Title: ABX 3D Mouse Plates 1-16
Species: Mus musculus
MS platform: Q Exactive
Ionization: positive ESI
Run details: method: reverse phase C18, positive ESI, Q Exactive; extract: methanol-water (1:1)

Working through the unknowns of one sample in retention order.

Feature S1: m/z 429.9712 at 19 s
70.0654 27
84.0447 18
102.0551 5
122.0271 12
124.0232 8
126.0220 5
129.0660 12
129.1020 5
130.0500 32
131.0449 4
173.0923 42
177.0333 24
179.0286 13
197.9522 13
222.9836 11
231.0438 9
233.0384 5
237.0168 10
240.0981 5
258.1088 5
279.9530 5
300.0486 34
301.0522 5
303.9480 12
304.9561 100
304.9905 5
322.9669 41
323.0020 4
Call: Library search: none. No confident formula. Low-mass fragments fit 173.0923 C7H13N2O3+, 130.0500 C5H8NO3+, 129.0660 C5H9N2O2+, 84.0447 C4H6NO+, 70.0654 C4H8N+. Often a marker: 84.0447 (glutamate or glutamine fragment), 70.0654 (proline immonium); isomers are possible.

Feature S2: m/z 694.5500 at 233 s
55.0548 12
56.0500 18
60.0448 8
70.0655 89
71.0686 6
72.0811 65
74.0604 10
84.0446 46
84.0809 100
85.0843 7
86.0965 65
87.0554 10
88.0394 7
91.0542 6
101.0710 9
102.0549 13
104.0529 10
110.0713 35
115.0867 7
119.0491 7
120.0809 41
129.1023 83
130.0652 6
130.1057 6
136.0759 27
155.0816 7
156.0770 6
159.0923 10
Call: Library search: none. No confident formula. Low-mass fragments fit 159.0923 C10H11N2+, 156.0770 C6H10N3O2+, 155.0816 C7H11N2O2+, 136.0759 C8H10NO+, 130.0652 C9H8N+, 129.1023 C6H13N2O+, 120.0809 C8H10N+, 115.0867 C5H11N2O+, 110.0713 C5H8N3+, 102.0549 C4H8NO2+, 101.0710 C4H9N2O+, 91.0542 C7H7+, 88.0394 C3H6NO2+, 87.0554 C3H7N2O+, 86.0965 C5H12N+, 84.0809 C5H10N+, 84.0446 C4H6NO+, 74.0604 C3H8NO+, 72.0811 C4H10N+, 70.0655 C4H8N+, 60.0448 C2H6NO+, 56.0500 C3H6N+, 55.0548 C4H7+. Often a marker: 136.0759 (tyrosine immonium), 120.0809 (phenylalanine immonium), 110.0713 (histidine immonium); isomers are possible.

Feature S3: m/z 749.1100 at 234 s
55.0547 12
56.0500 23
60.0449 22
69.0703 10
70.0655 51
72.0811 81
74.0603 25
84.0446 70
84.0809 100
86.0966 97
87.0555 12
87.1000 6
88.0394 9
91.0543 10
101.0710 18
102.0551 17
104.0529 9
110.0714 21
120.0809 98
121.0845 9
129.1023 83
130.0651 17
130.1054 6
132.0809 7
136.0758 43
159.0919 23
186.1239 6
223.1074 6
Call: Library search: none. No confident formula. Low-mass fragments fit 159.0919 C10H11N2+, 136.0758 C8H10NO+, 132.0809 C9H10N+, 130.0651 C9H8N+, 129.1023 C6H13N2O+, 120.0809 C8H10N+, 110.0714 C5H8N3+, 102.0551 C4H8NO2+, 101.0710 C4H9N2O+, 91.0543 C7H7+, 88.0394 C3H6NO2+, 87.0555 C3H7N2O+, 86.0966 C5H12N+, 84.0809 C5H10N+, 84.0446 C4H6NO+, 74.0603 C3H8NO+, 72.0811 C4H10N+, 70.0655 C4H8N+, 69.0703 C5H9+, 60.0449 C2H6NO+, 56.0500 C3H6N+, 55.0547 C4H7+. Often a marker: 159.0919 (tryptophan immonium), 136.0758 (tyrosine immonium), 130.0651 (indole methylene); isomers are possible.

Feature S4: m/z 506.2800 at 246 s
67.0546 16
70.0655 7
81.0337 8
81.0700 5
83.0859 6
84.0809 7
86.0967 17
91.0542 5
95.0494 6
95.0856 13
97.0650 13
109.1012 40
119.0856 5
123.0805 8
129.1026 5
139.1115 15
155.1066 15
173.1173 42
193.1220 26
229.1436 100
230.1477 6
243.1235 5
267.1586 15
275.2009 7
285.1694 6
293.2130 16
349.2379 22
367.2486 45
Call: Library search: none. Candidate ion formulas, none certain: C24H46NO6P2+, score 0.20. Low-mass fragments fit 173.1173 C9H17O3+, 155.1066 C9H15O2+, 129.1026 C6H13N2O+, 123.0805 C8H11O+, 109.1012 C8H13+, 97.0650 C6H9O+, 95.0856 C7H11+, 95.0494 C6H7O+, 86.0967 C5H12N+, 84.0809 C5H10N+, 83.0859 C6H11+, 81.0337 C5H5O+, 70.0655 C4H8N+, 67.0546 C5H7+. Often a marker: 86.0967 (leucine or isoleucine immonium); isomers are possible.

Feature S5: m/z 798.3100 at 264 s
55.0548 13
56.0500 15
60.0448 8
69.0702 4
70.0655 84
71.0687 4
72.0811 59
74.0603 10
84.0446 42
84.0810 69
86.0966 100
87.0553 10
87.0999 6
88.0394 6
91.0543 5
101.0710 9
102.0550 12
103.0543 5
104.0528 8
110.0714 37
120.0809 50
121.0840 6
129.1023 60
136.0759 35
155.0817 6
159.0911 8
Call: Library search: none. No confident formula. Low-mass fragments fit 159.0911 C10H11N2+, 155.0817 C7H11N2O2+, 136.0759 C8H10NO+, 129.1023 C6H13N2O+, 120.0809 C8H10N+, 110.0714 C5H8N3+, 102.0550 C4H8NO2+, 101.0710 C4H9N2O+, 88.0394 C3H6NO2+, 87.0553 C3H7N2O+, 86.0966 C5H12N+, 84.0810 C5H10N+, 84.0446 C4H6NO+, 74.0603 C3H8NO+, 72.0811 C4H10N+, 70.0655 C4H8N+, 60.0448 C2H6NO+, 56.0500 C3H6N+, 55.0548 C4H7+. Often a marker: 136.0759 (tyrosine immonium), 120.0809 (phenylalanine immonium), 110.0714 (histidine immonium); isomers are possible.

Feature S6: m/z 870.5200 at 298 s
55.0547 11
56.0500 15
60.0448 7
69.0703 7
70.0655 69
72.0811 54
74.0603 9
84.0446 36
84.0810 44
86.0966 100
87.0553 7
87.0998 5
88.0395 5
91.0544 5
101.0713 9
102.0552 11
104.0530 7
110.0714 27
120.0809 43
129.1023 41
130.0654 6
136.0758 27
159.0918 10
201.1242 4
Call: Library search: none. No confident formula. Low-mass fragments fit 159.0918 C10H11N2+, 136.0758 C8H10NO+, 130.0654 C9H8N+, 129.1023 C6H13N2O+, 120.0809 C8H10N+, 110.0714 C5H8N3+, 102.0552 C4H8NO2+, 101.0713 C4H9N2O+, 91.0544 C7H7+, 87.0553 C3H7N2O+, 86.0966 C5H12N+, 84.0810 C5H10N+, 84.0446 C4H6NO+, 74.0603 C3H8NO+, 72.0811 C4H10N+, 70.0655 C4H8N+, 69.0703 C5H9+, 60.0448 C2H6NO+, 56.0500 C3H6N+, 55.0547 C4H7+. Often a marker: 136.0758 (tyrosine immonium), 120.0809 (phenylalanine immonium), 110.0714 (histidine immonium); isomers are possible.

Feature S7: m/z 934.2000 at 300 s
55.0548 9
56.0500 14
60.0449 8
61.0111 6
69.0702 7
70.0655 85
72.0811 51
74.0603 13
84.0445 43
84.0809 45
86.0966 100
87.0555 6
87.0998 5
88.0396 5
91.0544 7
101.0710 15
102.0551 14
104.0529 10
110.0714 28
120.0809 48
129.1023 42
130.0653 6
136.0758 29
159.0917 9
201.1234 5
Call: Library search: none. No confident formula. Low-mass fragments fit 159.0917 C10H11N2+, 136.0758 C8H10NO+, 130.0653 C9H8N+, 129.1023 C6H13N2O+, 120.0809 C8H10N+, 110.0714 C5H8N3+, 102.0551 C4H8NO2+, 101.0710 C4H9N2O+, 91.0544 C7H7+, 87.0555 C3H7N2O+, 86.0966 C5H12N+, 84.0809 C5H10N+, 84.0445 C4H6NO+, 74.0603 C3H8NO+, 72.0811 C4H10N+, 70.0655 C4H8N+, 69.0702 C5H9+, 60.0449 C2H6NO+, 56.0500 C3H6N+, 55.0548 C4H7+. Often a marker: 136.0758 (tyrosine immonium), 120.0809 (phenylalanine immonium), 110.0714 (histidine immonium); isomers are possible.

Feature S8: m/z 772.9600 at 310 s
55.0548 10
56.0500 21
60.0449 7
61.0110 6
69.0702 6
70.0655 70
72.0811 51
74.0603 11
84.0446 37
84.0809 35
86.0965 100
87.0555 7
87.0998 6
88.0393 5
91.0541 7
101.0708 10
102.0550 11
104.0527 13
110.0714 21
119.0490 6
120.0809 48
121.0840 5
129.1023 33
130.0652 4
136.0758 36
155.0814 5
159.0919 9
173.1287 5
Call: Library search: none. No confident formula. Low-mass fragments fit 159.0919 C10H11N2+, 136.0758 C8H10NO+, 129.1023 C6H13N2O+, 120.0809 C8H10N+, 110.0714 C5H8N3+, 102.0550 C4H8NO2+, 101.0708 C4H9N2O+, 91.0541 C7H7+, 88.0393 C3H6NO2+, 87.0555 C3H7N2O+, 86.0965 C5H12N+, 84.0809 C5H10N+, 84.0446 C4H6NO+, 74.0603 C3H8NO+, 72.0811 C4H10N+, 70.0655 C4H8N+, 69.0702 C5H9+, 60.0449 C2H6NO+, 56.0500 C3H6N+, 55.0548 C4H7+. Often a marker: 136.0758 (tyrosine immonium), 120.0809 (phenylalanine immonium), 110.0714 (histidine immonium); isomers are possible.

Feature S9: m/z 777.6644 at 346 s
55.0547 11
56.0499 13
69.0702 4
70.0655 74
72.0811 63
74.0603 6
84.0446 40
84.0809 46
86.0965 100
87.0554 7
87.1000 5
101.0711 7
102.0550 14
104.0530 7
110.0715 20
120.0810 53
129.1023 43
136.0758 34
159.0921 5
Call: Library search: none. No confident formula. Low-mass fragments fit 159.0921 C10H11N2+, 136.0758 C8H10NO+, 129.1023 C6H13N2O+, 120.0810 C8H10N+, 110.0715 C5H8N3+, 102.0550 C4H8NO2+, 101.0711 C4H9N2O+, 87.0554 C3H7N2O+, 86.0965 C5H12N+, 84.0809 C5H10N+, 84.0446 C4H6NO+, 74.0603 C3H8NO+, 72.0811 C4H10N+, 70.0655 C4H8N+, 56.0499 C3H6N+, 55.0547 C4H7+. Often a marker: 136.0758 (tyrosine immonium), 120.0810 (phenylalanine immonium), 110.0715 (histidine immonium); isomers are possible.

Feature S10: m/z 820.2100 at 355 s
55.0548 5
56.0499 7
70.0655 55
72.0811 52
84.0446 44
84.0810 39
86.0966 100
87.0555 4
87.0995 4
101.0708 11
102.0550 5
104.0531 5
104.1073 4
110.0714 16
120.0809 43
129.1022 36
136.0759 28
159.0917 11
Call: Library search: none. No confident formula. Low-mass fragments fit 159.0917 C10H11N2+, 136.0759 C8H10NO+, 129.1022 C6H13N2O+, 120.0809 C8H10N+, 110.0714 C5H8N3+, 102.0550 C4H8NO2+, 101.0708 C4H9N2O+, 86.0966 C5H12N+, 84.0810 C5H10N+, 84.0446 C4H6NO+, 72.0811 C4H10N+, 70.0655 C4H8N+, 56.0499 C3H6N+. Often a marker: 136.0759 (tyrosine immonium), 120.0809 (phenylalanine immonium), 110.0714 (histidine immonium); isomers are possible.

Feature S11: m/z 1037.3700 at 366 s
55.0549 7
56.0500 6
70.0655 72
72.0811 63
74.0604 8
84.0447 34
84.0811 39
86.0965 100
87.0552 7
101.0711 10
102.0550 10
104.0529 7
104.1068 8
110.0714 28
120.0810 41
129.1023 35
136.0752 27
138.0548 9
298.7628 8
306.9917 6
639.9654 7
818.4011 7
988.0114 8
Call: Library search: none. No confident formula. Low-mass fragments fit 138.0548 C7H8NO2+, 129.1023 C6H13N2O+, 120.0810 C8H10N+, 110.0714 C5H8N3+, 104.1068 C5H14NO+, 102.0550 C4H8NO2+, 101.0711 C4H9N2O+, 87.0552 C3H7N2O+, 86.0965 C5H12N+, 84.0811 C5H10N+, 84.0447 C4H6NO+, 74.0604 C3H8NO+, 72.0811 C4H10N+, 70.0655 C4H8N+, 56.0500 C3H6N+, 55.0549 C4H7+. Often a marker: 120.0810 (phenylalanine immonium), 110.0714 (histidine immonium), 86.0965 (leucine or isoleucine immonium); isomers are possible.

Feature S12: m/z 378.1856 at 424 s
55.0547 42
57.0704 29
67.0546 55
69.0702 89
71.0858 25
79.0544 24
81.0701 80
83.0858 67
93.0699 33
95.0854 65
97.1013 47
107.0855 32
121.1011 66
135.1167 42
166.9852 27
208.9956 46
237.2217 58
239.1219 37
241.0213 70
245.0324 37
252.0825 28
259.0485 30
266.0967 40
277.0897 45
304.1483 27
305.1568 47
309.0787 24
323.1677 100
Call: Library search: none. No confident formula. Low-mass fragments fit 135.1167 C10H15+, 121.1011 C9H13+, 107.0855 C8H11+, 97.1013 C7H13+, 95.0854 C7H11+, 93.0699 C7H9+, 83.0858 C6H11+, 81.0701 C6H9+, 79.0544 C6H7+, 71.0858 C5H11+, 69.0702 C5H9+, 67.0546 C5H7+, 57.0704 C4H9+, 55.0547 C4H7+.

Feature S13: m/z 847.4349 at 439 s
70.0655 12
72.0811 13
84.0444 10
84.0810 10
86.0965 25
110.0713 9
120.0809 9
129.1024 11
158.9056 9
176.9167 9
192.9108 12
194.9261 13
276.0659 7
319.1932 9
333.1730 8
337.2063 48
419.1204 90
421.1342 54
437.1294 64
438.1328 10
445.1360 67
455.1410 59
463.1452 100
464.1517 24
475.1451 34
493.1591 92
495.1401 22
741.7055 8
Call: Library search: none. No confident formula. Low-mass fragments fit 129.1024 C6H13N2O+, 120.0809 C8H10N+, 110.0713 C5H8N3+, 86.0965 C5H12N+, 84.0810 C5H10N+, 84.0444 C4H6NO+, 72.0811 C4H10N+, 70.0655 C4H8N+. Often a marker: 86.0965 (leucine or isoleucine immonium); isomers are possible.

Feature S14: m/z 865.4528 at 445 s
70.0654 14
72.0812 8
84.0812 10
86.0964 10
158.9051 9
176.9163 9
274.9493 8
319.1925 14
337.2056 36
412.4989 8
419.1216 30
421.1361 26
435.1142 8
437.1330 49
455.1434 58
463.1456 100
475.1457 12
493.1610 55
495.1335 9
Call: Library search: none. No confident formula. Low-mass fragments fit 86.0964 C5H12N+, 84.0812 C5H10N+, 72.0812 C4H10N+, 70.0654 C4H8N+.

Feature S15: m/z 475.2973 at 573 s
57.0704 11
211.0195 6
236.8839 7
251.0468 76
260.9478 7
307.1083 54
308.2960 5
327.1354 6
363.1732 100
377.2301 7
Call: [M+H]+ of C28H43O4P; best candidate, uncertain: bis(2,4-ditert-butylphenyl) hydrogen phosphate, CC(C)(C)c1ccc(OP(=O)(O)Oc2ccc(C(C)(C)C)cc2C(C)(C)C)c(C(C)(C)C)c1.
Fragment ions: m/z 57.0704 C4H9+; m/z 251.0468 C12H12O4P+; m/z 307.1083 C16H20O4P+; m/z 363.1732 C20H28O4P+
Chance of each structure for C28H43O4P [M+H]+: bis(2,4-ditert-butylphenyl) hydrogen phosphate, CC(C)(C)c1ccc(OP(=O)(O)Oc2ccc(C(C)(C)C)cc2C(C)(C)C)c(C(C)(C)C)c1 0.56; something else 0.44
